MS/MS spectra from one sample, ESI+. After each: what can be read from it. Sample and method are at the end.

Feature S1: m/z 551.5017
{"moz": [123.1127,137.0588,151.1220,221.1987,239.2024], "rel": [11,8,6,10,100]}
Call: Best ion formula, uncertain: C35H67O4+. This scan alone may not settle the call. RT 28.3 min.

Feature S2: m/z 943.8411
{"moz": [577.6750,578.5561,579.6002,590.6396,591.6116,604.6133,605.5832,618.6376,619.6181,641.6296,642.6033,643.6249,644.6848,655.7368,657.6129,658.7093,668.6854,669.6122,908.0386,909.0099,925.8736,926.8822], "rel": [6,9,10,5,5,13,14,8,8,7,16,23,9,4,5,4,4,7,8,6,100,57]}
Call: Ion formula C59H111N2O6+; adduct and structure open. Another ion of the same compound would help confirm this. Some main peaks are unassigned, so the spectrum may be mixed. RT 28.3 min.

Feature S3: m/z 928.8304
{"moz": [575.5447,577.5500,601.5747,603.5543,629.5965,631.5751,657.5969,893.8350,911.8617], "rel": [6,4,14,56,100,14,8,10,65], "assignment": ["","","C37H77O5+","C36H75O6+","","","","",""]}
Call: Best ion formula, uncertain: C59H110NO6+. RT 28.3 min.

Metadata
Organism: Homo sapiens
MS platform: LTQ Orbitrap Velos
Method: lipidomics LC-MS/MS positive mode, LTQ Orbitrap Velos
Time: 24 h
Extract: chloroform/methanol lipid phase (MPLEx)
Material: hepatocarcinoma cell line cells
Treatment: Ebola virus infection
Data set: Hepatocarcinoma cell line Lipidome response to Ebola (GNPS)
